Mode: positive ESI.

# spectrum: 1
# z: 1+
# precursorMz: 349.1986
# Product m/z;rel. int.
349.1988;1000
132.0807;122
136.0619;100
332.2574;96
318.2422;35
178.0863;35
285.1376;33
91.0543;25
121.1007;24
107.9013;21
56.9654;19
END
Best ion formula, uncertain: C18H30NaO5+. Another ion of the same compound would help confirm this. Observed at 315 s.

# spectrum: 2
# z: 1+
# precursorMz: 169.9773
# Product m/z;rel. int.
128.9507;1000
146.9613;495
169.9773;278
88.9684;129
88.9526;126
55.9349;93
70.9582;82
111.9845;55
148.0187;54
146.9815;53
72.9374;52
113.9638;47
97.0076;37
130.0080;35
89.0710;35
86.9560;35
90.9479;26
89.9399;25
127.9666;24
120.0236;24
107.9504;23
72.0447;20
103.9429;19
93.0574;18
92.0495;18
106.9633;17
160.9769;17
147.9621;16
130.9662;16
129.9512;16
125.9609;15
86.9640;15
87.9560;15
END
Likely inorganic or metal-containing ion. Estimated probability 0.80. Observed at 316 s.

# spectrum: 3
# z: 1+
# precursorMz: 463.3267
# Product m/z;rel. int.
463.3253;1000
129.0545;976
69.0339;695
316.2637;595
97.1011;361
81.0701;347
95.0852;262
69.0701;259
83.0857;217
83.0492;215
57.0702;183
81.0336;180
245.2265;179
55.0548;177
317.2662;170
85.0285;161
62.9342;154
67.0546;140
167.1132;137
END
Likely formula C24H46O8 ([M+H]+, ion C24H47O8+). A better scan would help confirm this. Estimated probability 0.73. Observed at 317 s.
Fragment ions: 55.0548 = C4H7+; 57.0702 = C4H9+; 67.0546 = C5H7+; 69.0339 = C4H5O+; 69.0701 = C5H9+; 81.0336 = C5H5O+; 81.0701 = C6H9+; 83.0492 = C5H7O+; 83.0857 = C6H11+; 85.0285 = C4H5O2+; 95.0852 = C7H11+; 97.1011 = C7H13+; 129.0545 = C6H9O3+; 245.2265 = C18H29+; 463.3253 = C24H47O8+ precursor
Chance of each structure for C24H46O8 [M+H]+: 7% CCCCCCCCC1OC1CCCCCCCC(=O)OCC(O)C(O)C(O)C(O)CO; 6% CCCCCCCCC(O)C(O)CCCCCCCC(=O)OCC(O)C1OCC(O)C1O (in silico); 87% something else

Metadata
Species: Mus musculus
Mass spectrometer: Q Exactive
Preparation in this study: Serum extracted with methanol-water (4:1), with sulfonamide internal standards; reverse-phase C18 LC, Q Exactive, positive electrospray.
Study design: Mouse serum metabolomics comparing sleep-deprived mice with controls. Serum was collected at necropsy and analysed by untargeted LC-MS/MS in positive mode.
Extract: methanol-water (4:1)
Treatment: control (no sleep deprivation)
Health: healthy
Method: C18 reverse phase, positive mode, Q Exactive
Material: serum
Strain: C57BL/6N
Study: ONR Primary - plasma
Tags: sleep, GNPS, plasma, metabolomics
MassIVE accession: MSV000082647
